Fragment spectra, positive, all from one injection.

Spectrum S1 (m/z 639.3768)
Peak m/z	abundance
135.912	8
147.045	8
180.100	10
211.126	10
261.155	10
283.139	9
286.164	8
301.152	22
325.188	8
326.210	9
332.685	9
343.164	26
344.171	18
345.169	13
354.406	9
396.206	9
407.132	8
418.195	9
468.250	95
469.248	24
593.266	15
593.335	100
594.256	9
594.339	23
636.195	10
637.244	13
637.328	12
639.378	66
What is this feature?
C35H51N4O7+; most likely C35H50N4O7 as [M+H]+. No structure assigned. Likely class: Tetrapyrroles and derivatives. A better scan would help confirm this. Elutes at 3.7 min.
Annotated peaks: 639.378: precursor | 469.248: C27H35NO6+• | 468.250: C26H34N3O5+ | 345.169: C20H25O5+ | 344.171: C16H26NO7+ | 343.164: C16H25NO7+• | 301.152: C14H23NO6+• | 283.139: C12H19N4O4+ | 147.045: C9H7O2+

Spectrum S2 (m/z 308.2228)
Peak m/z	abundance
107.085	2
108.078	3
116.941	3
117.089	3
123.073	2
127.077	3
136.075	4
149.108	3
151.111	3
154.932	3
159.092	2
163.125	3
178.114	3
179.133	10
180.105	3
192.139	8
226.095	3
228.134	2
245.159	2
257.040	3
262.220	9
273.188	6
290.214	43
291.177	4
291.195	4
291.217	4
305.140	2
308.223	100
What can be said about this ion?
Ion formula C18H30NO3+; adduct and structure open. A better scan would help confirm this. Elutes at 3.6 min.

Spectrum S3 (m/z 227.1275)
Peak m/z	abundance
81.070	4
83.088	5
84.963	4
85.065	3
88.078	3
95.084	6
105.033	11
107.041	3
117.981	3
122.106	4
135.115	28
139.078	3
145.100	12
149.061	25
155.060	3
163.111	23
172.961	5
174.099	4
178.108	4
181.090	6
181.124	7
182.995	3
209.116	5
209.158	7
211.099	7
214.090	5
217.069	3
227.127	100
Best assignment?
Ion formula probably C12H19O4+. Elutes at 3.5 min.

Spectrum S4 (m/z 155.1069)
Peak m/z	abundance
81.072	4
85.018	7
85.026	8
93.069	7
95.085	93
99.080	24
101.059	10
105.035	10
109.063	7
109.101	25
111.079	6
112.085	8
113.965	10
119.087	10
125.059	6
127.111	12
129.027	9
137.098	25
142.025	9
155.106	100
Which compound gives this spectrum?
C9H15O2+; most likely C9H14O2 as [M+H]+. No structure assigned. A better scan would help confirm this. Elutes at 3.6 min.
Ranked candidates for C9H14O2 [M+H]+: 5-pent-1-enyloxolan-2-one, CCCC=CC1CCC(=O)O1: 13% | 5-(3-methylbut-1-enyl)oxolan-2-one, CC(C)C=CC1CCC(=O)O1: 4% | other: 83%
Annotated peaks: 155.106: precursor | 127.111: C8H15O+ (loss of CO) | 125.059: C7H9O2+ (loss of C2H6) | 109.101: C8H13+ (loss of CH2O2) | 101.059: C5H9O2+ (loss of C4H6) | 99.080: C6H11O+ (loss of C3H4O) | 95.085: C7H11+ (loss of C2H4O2) | 93.069: C7H9+ (loss of C2H6O2)

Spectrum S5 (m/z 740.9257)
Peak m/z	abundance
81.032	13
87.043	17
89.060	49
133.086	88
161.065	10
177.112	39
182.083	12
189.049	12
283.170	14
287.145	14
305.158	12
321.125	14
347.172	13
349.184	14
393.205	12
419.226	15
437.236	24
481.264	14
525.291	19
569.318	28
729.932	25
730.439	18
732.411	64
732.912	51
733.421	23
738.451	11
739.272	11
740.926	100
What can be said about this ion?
Low-mass fragments fit 133.086 C6H13O3+, 89.060 C4H9O2+. No formula scored well. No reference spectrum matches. Elutes at 3.4 min.

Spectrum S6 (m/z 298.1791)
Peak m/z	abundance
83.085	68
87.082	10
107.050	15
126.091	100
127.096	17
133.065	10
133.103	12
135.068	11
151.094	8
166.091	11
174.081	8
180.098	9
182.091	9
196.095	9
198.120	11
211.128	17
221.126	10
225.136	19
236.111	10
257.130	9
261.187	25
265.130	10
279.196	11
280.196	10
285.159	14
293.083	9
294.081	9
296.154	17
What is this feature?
Ion formula probably C17H25NNaO2+. A better scan would help confirm this. Elutes at 3.5 min.
Ranked candidates for C17H25NO2 [M+Na]+: Menthyl anthranilate, CC1CCC(C(C)C)C(OC(=O)c2ccccc2N)C1: 13% | other: 87%
Annotated peaks: 135.068: C8H9NO+• | 133.065: C9H9O+ | 126.091: C7H12NO+ | 107.050: C7H7O+ | 83.085: C6H11+

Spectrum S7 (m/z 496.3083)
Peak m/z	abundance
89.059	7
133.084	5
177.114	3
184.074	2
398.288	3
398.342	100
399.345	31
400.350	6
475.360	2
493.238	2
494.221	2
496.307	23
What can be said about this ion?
Ion formula probably C27H46NO5S+. Likely class: Steroids and steroid derivatives. Elutes at 3.4 min.
Annotated peaks: 496.307: precursor | 398.342: C27H44NO+ (loss of H2O4S)

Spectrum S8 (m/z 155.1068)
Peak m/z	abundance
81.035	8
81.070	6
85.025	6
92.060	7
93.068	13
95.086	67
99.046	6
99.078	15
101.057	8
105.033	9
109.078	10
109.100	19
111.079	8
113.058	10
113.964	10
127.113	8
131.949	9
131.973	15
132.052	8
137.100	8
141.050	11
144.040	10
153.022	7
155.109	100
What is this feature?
Neutral losses: CO to 127.113, C2H4O2 to 95.086. Low-mass fragments fit 95.086 C7H11+, 81.070 C6H9+. No formula scored well. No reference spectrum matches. Elutes at 3.4 min.

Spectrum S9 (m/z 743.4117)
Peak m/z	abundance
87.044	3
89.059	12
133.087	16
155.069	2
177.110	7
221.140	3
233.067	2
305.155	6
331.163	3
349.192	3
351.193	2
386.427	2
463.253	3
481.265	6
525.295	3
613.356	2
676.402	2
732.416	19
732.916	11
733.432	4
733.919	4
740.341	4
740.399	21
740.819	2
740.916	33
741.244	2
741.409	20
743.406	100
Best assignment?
Low-mass fragments fit 89.059 C4H9O2+, 87.044 C4H7O2+. No formula scored well. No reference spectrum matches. Elutes at 3.4 min.

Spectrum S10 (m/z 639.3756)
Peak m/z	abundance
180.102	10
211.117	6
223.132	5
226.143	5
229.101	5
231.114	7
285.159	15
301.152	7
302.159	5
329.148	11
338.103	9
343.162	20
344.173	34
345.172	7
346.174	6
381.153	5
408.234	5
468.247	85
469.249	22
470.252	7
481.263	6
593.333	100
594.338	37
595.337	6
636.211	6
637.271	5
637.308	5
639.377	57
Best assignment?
C35H51N4O7+; most likely C35H50N4O7 as [M+H]+. No structure assigned. Likely class: Tetrapyrroles and derivatives. Elutes at 3.6 min.
Annotated peaks: 639.377: precursor | 593.333: C33H45N4O6+ (loss of C2H6O) | 345.172: C21H21N4O+ | 344.173: C19H24N2O4+• | 343.162: C14H23N4O6+ | 338.103: C19H16NO5+ | 329.148: C15H23NO7+• | 229.101: C18H13+ | 223.132: C13H19O3+ | 180.102: C10H14NO2+

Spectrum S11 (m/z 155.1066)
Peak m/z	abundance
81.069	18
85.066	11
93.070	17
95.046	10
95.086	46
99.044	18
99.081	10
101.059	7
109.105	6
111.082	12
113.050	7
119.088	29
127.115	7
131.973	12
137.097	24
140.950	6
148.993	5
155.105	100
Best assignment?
Ion formula C9H15O2+; adduct and structure open. Elutes at 3.6 min.

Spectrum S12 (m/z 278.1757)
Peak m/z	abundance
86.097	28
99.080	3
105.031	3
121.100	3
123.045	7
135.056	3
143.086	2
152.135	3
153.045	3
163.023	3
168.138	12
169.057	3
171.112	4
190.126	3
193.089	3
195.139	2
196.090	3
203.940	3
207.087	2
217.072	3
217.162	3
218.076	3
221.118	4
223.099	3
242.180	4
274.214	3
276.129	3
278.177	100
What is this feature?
Low-mass fragments fit 168.138 C10H18NO+, 123.045 C7H7O2+, 86.097 C5H12N+. Tentative formulas, best first: C16H24NO3+ (35% of fragment height). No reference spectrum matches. Elutes at 3.7 min.

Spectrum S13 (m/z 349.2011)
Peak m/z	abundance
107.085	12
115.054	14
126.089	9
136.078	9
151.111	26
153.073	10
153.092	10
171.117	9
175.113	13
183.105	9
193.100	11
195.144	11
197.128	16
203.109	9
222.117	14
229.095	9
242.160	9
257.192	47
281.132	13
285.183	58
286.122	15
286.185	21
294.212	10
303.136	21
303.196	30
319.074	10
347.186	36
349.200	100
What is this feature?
C20H29O5+; most likely C20H28O5 as [M+H]+. No structure assigned. Elutes at 3.6 min.

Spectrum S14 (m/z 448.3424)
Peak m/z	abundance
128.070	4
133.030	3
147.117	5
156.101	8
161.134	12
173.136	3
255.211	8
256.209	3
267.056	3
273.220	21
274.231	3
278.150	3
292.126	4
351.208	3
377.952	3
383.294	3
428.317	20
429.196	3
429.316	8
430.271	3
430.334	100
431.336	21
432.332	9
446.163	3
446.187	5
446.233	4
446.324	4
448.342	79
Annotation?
Ion formula C27H46NO4+; adduct and structure open. A better scan would help confirm this. Elutes at 3.4 min.

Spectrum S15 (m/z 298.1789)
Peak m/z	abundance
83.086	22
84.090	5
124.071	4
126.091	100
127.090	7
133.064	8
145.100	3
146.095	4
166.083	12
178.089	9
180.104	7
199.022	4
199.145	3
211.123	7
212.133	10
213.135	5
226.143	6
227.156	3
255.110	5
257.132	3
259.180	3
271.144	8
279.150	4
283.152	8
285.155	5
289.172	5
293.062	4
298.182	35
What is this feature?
Ion formula probably C17H25NNaO2+. A better scan would help confirm this. Elutes at 3.5 min.
Ranked candidates for C17H25NO2 [M+Na]+: Menthyl anthranilate, CC1CCC(C(C)C)C(OC(=O)c2ccccc2N)C1: 13% | other: 87%
Annotated peaks: 133.064: C9H9O+ | 126.091: C7H12NO+ | 83.086: C6H11+

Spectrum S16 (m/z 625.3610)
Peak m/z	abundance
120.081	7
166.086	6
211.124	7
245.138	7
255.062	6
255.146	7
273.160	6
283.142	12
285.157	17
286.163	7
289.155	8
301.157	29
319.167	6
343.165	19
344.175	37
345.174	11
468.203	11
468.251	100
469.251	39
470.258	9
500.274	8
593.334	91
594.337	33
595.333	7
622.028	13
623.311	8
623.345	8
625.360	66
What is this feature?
C34H49N4O7+; most likely C34H48N4O7 as [M+H]+. No structure assigned. Elutes at 3.6 min.
Annotated peaks: 625.360: precursor | 593.334: C33H45N4O6+ (loss of CH4O) | 500.274: C27H38N3O6+ | 468.251: C28H36O6+• | 468.203: C26H30NO7+ | 343.165: C19H23N2O4+ | 301.157: C20H19N3+• | 289.155: C16H21N2O3+ | 285.157: C12H21N4O4+ | 283.142: C14H21NO5+• | 273.160: C16H21N2O2+ | 255.062: C10H11N2O6+ | 245.138: C12H21O5+ | 211.124: C14H15N2+ | 166.086: C9H12NO2+ | 120.081: C8H10N+

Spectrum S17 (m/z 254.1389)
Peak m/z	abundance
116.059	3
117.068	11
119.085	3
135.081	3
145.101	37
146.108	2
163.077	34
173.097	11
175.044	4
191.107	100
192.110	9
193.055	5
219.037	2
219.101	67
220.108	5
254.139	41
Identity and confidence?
Ion formula probably C13H20NO4+. A better scan would help confirm this. Elutes at 3.5 min.
Annotated peaks: 254.139: precursor | 191.107: C12H15O2+ (loss of CH5NO2) | 173.097: C12H13O+ (loss of CH7NO3) | 145.101: C11H13+

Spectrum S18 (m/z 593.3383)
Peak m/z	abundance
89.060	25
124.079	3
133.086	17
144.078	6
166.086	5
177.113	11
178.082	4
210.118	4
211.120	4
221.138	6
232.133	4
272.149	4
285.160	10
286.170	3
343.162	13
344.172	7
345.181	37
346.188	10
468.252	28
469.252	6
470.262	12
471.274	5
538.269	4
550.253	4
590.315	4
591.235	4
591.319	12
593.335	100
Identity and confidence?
Low-mass fragments fit 133.086 C6H13O3+, 89.060 C4H9O2+. No formula scored well. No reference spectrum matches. Elutes at 3.4 min.

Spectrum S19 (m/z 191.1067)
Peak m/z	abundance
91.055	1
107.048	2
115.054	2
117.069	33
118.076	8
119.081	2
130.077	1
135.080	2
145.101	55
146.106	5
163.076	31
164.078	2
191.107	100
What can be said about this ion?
Ion formula C12H15O2+; adduct and structure open. A better scan would help confirm this. Elutes at 3.5 min.
Annotated peaks: 191.107: precursor | 163.076: C10H11O2+ (loss of C2H4) | 145.101: C11H13+ (loss of CH2O2) | 117.069: C9H9+ (loss of C3H6O2) | 115.054: C9H7+ (loss of C3H8O2)

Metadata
Organism or sample type: Homo sapiens
MS platform: maXis
Preparation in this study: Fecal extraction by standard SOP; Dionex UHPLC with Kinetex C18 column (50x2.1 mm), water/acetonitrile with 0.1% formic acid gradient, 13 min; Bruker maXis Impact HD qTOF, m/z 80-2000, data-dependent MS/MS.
Material: feces
Project: Danone fermentation study
